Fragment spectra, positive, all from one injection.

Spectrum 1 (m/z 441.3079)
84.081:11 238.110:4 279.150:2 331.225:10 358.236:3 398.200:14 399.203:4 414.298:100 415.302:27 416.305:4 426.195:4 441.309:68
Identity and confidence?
Precursor loses HCN to 414.298. Low-mass fragments fit 84.081 C5H10N+. Retention time: 30.8 min.

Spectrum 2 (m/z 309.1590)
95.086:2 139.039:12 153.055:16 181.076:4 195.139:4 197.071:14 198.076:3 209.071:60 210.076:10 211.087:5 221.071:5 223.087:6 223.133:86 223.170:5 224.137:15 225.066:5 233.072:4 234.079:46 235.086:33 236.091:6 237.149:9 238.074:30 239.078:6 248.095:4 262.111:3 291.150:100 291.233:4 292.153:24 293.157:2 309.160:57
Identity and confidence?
Ion C19H21N2O2+, likely [M+H]+ of C19H20N2O2; structure open. Confidence 0.82. Retention time: 30.5 min.
Peaks: 309.160 C19H21N2O2+ (precursor) | 291.150 C19H19N2O+ (H2O lost) | 238.074 C14H10N2O2+• | 235.086 C15H11N2O+ (C4H10O lost) | 234.079 C15H10N2O+• | 225.066 C13H9N2O2+ (C6H12 lost) | 223.087 C14H11N2O+ (C5H10O lost) | 221.071 C14H9N2O+ (C5H12O lost) | 211.087 C13H11N2O+ (C6H10O lost) | 209.071 C13H9N2O+ (C6H12O lost) | 197.071 C12H9N2O+ (C7H12O lost)

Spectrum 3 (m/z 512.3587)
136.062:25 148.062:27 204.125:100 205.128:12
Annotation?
Low-mass fragments fit 148.062 C6H6N5+, 136.062 C5H6N5+. Often a marker: 136.062 (protonated adenine); isomers are possible. Retention time: 30.9 min.

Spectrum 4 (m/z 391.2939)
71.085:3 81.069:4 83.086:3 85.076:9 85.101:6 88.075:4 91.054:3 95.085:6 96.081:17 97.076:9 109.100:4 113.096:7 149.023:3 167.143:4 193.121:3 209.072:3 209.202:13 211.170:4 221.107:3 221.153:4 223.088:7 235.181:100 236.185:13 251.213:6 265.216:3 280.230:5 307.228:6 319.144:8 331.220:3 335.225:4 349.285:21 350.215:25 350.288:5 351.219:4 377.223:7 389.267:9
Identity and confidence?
Precursor loses C2H2O to 349.285. Low-mass fragments fit 113.096 C7H13O+, 97.076 C5H9N2+, 96.081 C6H10N+, 85.076 C4H9N2+. Tentative formulas, best first: C23H39N2O3+, score 0.18. Retention time: 30.6 min.

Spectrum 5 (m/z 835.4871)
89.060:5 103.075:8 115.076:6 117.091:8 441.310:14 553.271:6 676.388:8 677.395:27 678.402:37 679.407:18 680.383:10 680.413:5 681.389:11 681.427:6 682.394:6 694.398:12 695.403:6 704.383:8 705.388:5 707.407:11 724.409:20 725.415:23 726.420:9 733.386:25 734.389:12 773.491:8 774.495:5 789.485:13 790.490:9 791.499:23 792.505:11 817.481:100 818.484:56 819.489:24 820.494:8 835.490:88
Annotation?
Precursor loses H2O to 817.481, CO2 to 791.499, CH2O2 to 789.485. Low-mass fragments fit 117.091 C6H13O2+, 115.076 C6H11O2+, 103.075 C5H11O2+, 89.060 C4H9O2+. Retention time: 30.8 min.

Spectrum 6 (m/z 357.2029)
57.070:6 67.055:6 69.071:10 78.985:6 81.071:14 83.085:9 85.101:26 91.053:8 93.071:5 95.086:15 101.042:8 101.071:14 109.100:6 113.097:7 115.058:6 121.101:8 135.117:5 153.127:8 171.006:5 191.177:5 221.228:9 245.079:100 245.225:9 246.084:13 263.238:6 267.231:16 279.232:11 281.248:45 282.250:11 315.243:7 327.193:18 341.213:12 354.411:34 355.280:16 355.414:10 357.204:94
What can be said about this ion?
Ion C20H30NaO4+, likely [M+Na]+ of C20H30O4; structure open. Retention time: 30.2 min.

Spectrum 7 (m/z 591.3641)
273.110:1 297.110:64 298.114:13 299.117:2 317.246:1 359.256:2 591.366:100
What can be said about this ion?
Best ion formula, uncertain: C35H52NaO6+. Confidence 0.51. Retention time: 30.4 min.
Peaks: 591.366 C35H52NaO6+ (precursor) | 297.110 C16H18NaO4+

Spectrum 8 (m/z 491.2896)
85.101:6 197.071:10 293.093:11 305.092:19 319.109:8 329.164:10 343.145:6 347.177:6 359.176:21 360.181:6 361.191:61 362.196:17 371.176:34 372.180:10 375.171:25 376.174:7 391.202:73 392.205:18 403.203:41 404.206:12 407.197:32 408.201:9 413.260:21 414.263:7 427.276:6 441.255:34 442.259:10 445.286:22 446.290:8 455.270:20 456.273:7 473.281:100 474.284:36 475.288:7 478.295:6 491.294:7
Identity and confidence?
Best ion formula, uncertain: C30H39N2O4+. Confidence 0.82. Retention time: 30.3 min.
Peaks: 491.294 C30H39N2O4+ (precursor) | 473.281 C30H37N2O3+ (H2O lost) | 455.270 C30H35N2O2+ (2 H2O lost) | 445.286 C29H37N2O2+ (CH2O2 lost) | 441.255 C29H33N2O2+ (CH6O2 lost) | 427.276 C29H35N2O+ (CH2O2 + H2O lost) | 413.260 C28H33N2O+ (C2H6O3 lost) | 407.197 C24H27N2O4+ (C6H12 lost) | 403.203 C25H27N2O3+ (C5H12O lost) | 391.202 C24H27N2O3+ (C6H12O lost) | 375.171 C23H23N2O3+ (C7H16O lost) | 361.191 C23H25N2O2+ (C7H14O2 lost) | 359.176 C23H23N2O2+ (C7H16O2 lost) | 347.177 C22H23N2O2+ (C8H16O2 lost) | 329.164 C22H21N2O+ (C8H18O3 lost) | 319.109 C19H15N2O3+ (C11H24O lost) | 305.092 C18H13N2O3+ (C12H26O lost) | 293.093 C17H13N2O3+ (C13H26O lost) | 197.071 C12H9N2O+ | 85.101 C6H13+

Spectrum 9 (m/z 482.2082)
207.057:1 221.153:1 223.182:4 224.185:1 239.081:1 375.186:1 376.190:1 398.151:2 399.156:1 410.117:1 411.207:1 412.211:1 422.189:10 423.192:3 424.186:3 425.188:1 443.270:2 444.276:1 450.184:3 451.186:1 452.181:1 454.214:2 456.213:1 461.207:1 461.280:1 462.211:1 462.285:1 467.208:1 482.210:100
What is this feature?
Precursor loses CO to 454.214, CH4O to 450.184, C2H4O2 to 422.189. Retention time: 30.6 min.

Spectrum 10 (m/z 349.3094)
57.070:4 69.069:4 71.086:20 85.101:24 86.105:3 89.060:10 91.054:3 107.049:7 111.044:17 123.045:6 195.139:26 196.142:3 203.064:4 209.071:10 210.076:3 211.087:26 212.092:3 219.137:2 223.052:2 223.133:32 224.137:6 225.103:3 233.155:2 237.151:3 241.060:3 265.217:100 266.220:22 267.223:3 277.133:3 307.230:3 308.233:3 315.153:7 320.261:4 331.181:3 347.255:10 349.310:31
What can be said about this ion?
Ion C23H41O2+, likely [M+H]+ of C23H40O2; structure open. Confidence 0.80. Retention time: 30.6 min.
Peaks: 349.310 C23H41O2+ (precursor) | 265.217 C17H29O2+ (C6H12 lost) | 195.139 C12H19O2+ (C11H22 lost) | 123.045 C7H7O2+ | 111.044 C6H7O2+ | 107.049 C7H7O+ | 85.101 C6H13+ | 71.086 C5H11+
Chance of each structure for C23H40O2 [M+H]+: 4-heptadecylcatechol, CCCCCCCCCCCCCCCCCc1ccc(O)c(O)c1 (20%) | 5-Heptadecylresorcinol, CCCCCCCCCCCCCCCCCc1cc(O)cc(O)c1 (4%) | Resorcinin, CC(C)CCCCCCCCc1c(O)cc(CCCC(C)C)cc1O (3%) | something else (73%)

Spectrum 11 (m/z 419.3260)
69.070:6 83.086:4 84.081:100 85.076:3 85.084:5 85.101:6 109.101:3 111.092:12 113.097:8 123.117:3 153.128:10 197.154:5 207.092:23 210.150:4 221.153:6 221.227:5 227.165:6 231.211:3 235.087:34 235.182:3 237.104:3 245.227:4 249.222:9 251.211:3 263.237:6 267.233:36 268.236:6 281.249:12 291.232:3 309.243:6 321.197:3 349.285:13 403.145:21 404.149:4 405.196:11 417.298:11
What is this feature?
Low-mass fragments fit 153.128 C10H17O+, 113.097 C7H13O+, 111.092 C6H11N2+, 85.101 C6H13+, 84.081 C5H10N+, 69.070 C5H9+. Often a marker: 84.081 (lysine or pipecolate immonium); isomers are possible. Retention time: 30.7 min.

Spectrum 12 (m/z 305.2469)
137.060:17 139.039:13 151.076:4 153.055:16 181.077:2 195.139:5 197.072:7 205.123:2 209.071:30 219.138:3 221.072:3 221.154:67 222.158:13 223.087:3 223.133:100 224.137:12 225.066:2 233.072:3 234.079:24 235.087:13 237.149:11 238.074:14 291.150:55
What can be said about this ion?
Unassigned. Retention time: 30.6 min.

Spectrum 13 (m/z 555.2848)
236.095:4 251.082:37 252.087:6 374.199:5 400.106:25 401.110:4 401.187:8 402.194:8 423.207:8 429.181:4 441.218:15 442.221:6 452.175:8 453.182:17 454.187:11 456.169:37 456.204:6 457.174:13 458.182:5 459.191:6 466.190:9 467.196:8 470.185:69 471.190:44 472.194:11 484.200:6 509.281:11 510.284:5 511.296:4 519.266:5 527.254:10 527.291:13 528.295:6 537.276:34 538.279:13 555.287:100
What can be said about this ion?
Precursor loses H2O to 537.276, CO to 527.291, C2H4 to 527.254, CH2O2 to 509.281. Tentative formulas, best first: C26H43N4O7S+, score 0.18. Retention time: 30.6 min.

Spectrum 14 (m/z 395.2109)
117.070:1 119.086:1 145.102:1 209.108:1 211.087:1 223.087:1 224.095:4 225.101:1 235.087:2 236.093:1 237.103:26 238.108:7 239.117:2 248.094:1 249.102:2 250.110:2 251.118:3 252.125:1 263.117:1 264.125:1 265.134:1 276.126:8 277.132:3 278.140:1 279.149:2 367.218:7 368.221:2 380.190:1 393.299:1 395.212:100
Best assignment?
Precursor loses CO to 367.218. Tentative formulas, best first: C27H27N2O+, score 0.44. Retention time: 30.9 min.

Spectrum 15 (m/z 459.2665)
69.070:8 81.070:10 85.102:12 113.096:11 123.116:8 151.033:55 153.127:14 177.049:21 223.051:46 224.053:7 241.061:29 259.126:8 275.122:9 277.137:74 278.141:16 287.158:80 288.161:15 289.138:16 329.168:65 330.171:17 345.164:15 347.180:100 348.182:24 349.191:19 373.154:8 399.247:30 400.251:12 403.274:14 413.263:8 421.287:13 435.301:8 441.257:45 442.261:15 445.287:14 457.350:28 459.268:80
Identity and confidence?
Precursor loses H2O to 441.257, C2H4O2 to 399.247. Tentative formulas, best first: C20H40N2NaO8+, score 0.70. Top candidate: [M+Na]+ of C20H40N2O8. Assuming C20H40N2NaO8+: main product ions: 441.257 C20H38N2NaO7+, 413.263 C19H38N2NaO6+, 399.247 C18H36N2NaO6+, 347.180 C13H28N2NaO7+, 345.164 C13H26N2NaO7+, 329.168 C13H26N2NaO6+, 289.138 C10H22N2NaO6+, 287.158 C11H24N2NaO5+, 277.137 C9H22N2NaO6+, 275.122 C9H20N2NaO6+, 177.049 C3H10N2NaO5+, 153.127 C10H17O+, 123.116 C9H15+, 113.096 C7H13O+, 85.102 C6H13+, 81.070 C6H9+, 69.070 C5H9+. Retention time: 30.6 min.

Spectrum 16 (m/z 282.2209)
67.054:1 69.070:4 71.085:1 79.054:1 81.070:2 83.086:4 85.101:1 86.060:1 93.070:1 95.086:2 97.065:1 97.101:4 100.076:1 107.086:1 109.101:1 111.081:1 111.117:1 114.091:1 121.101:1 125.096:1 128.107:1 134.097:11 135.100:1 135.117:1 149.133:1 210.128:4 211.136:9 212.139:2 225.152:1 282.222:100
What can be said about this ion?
Ion formula C20H28N+; adduct and structure open. A better scan would help confirm this. Confidence 0.92. Retention time: 30.4 min.
Peaks: 282.222 C20H28N+ (precursor) | 211.136 C15H17N+• | 210.128 C15H16N+ (C5H12 lost) | 149.133 C11H17+ (C9H11N lost) | 135.117 C10H15+ (C10H13N lost) | 134.097 C9H12N+ (C11H16 lost) | 121.101 C9H13+ (C11H15N lost) | 111.117 C8H15+ (C12H13N lost) | 109.101 C8H13+ (C12H15N lost) | 107.086 C8H11+ (C12H17N lost) | 97.101 C7H13+ (C13H15N lost) | 95.086 C7H11+ (C13H17N lost) | 93.070 C7H9+ (C13H19N lost) | 85.101 C6H13+ (C14H15N lost) | 83.086 C6H11+ (C14H17N lost) | 81.070 C6H9+ | 79.054 C6H7+ | 71.085 C5H11+ | 69.070 C5H9+ | 67.054 C5H7+
Chance of each structure for C20H27N [M+H]+: N-phenyl-4-(2,4,4-trimethylpentan-2-yl)aniline, CC(C)(C)CC(C)(C)c1ccc(Nc2ccccc2)cc1 (13%) | 4-(2-methylheptan-2-yl)-N-phenylaniline, CCCCCC(C)(C)c1ccc(Nc2ccccc2)cc1 (4%) | something else (83%)

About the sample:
Organism: Pseudomonas aurantiaca
Mass spectrometer: maXis
Preparation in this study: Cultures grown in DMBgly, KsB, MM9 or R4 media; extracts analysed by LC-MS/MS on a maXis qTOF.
Medium: KsB
Strain: PB-St2
Title: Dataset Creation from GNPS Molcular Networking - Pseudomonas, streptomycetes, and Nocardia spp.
Keywords: paired omics, Pseudomonas, Nocardia, Streptomycetes
